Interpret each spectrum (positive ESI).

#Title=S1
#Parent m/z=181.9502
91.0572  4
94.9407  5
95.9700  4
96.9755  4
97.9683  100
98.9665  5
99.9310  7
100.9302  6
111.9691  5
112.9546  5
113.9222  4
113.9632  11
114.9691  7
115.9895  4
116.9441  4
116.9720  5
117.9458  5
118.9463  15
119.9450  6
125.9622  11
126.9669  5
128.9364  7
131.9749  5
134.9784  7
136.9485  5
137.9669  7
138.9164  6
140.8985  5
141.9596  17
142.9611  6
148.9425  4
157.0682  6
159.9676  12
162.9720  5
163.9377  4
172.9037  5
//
Reads as inorganic or metal-containing ion. RT = 16.9 min

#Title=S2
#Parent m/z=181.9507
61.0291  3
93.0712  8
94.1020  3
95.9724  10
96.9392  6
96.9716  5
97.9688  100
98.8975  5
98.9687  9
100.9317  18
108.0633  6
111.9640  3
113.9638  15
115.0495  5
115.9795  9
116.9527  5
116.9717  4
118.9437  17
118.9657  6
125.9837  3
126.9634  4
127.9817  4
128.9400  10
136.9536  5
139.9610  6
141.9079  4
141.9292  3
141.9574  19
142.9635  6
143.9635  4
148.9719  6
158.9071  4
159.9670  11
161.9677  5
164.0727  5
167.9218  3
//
Reads as inorganic or metal-containing ion. RT = 16.8 min

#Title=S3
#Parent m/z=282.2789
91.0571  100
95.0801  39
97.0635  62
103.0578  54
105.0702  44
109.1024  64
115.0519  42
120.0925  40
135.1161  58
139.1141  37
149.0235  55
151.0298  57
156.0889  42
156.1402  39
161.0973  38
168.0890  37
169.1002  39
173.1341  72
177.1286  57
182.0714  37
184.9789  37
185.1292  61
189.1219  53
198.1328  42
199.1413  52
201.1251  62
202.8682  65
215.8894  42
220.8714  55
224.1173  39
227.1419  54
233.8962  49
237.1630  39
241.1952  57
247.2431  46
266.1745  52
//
Ion formula probably C18H36NO+. Much of the strong signal is not assigned to this ion. RT = 18.8 min

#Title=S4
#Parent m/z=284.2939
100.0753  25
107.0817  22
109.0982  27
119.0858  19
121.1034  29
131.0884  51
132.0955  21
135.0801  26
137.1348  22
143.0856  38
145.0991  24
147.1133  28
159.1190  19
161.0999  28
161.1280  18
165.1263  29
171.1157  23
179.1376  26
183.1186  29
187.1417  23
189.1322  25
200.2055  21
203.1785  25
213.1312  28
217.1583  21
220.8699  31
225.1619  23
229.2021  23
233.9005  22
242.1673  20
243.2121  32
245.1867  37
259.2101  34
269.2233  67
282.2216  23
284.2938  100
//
Ion formula probably C18H38NO+. Much of the strong signal is not assigned to this ion. RT = 18.9 min

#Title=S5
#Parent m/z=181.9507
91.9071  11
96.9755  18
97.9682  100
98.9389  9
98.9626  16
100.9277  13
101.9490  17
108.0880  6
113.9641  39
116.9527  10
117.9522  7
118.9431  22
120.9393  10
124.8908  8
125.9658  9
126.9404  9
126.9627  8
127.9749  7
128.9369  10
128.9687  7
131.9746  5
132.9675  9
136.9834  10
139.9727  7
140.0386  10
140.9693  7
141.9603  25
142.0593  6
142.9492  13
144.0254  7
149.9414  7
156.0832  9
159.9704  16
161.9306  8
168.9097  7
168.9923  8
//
Reads as inorganic or metal-containing ion. A better scan would help confirm this. RT = 17.1 min

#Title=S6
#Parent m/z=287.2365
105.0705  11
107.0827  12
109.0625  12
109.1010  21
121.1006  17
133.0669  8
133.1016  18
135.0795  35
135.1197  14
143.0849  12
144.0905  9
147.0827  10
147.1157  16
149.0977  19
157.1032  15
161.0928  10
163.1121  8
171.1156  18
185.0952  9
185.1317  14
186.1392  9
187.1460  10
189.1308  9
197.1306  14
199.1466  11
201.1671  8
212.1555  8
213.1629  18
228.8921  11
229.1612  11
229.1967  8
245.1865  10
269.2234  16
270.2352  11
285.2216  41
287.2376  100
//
Composition C20H31O+; not identified further. RT = 18.8 min.
Peak formulas, by exact mass: 287.2376: C20H31O+ (precursor); 269.2234: C20H29+ loss of H2O; 213.1629: C16H21+ loss of C4H10O; 199.1466: C15H19+ loss of C5H12O; 187.1460: C14H19+ loss of C6H12O; 185.1317: C14H17+ loss of C6H14O; 171.1156: C13H15+ loss of C7H16O; 163.1121: C11H15O+ loss of C9H16; 147.1157: C11H15+ loss of C9H16O; 143.0849: C11H11+ loss of C9H20O; 135.0795: C9H11O+ loss of C11H20; 133.1016: C10H13+ loss of C10H18O; 121.1006: C9H13+ loss of C11H18O; 109.1010: C8H13+ loss of C12H18O; 105.0705: C8H9+ loss of C12H22O

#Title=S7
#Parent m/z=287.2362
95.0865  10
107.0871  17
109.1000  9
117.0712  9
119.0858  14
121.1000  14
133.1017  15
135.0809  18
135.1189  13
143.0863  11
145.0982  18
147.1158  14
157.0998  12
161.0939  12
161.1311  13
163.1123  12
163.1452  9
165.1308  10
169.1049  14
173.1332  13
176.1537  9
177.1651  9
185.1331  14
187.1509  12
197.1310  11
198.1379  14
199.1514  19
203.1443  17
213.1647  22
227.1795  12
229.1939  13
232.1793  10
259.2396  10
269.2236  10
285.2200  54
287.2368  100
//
Composition C20H31O+; not identified further. RT = 18.8 min

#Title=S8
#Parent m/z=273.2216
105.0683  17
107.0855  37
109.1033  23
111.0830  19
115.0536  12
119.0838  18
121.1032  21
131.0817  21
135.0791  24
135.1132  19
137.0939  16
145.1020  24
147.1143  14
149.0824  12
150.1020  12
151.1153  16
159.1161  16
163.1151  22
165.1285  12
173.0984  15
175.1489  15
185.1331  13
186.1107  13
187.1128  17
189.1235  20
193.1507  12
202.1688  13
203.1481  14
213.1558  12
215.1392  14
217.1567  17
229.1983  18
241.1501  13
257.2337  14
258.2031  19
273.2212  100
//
Ion formula probably C19H29O+. Much of the strong signal is not assigned to this ion. RT = 18.8 min

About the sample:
Acquired on: maXis
Sample: method: aqueous extract, maXis; run type: blank
Study: Human dataset
Accession: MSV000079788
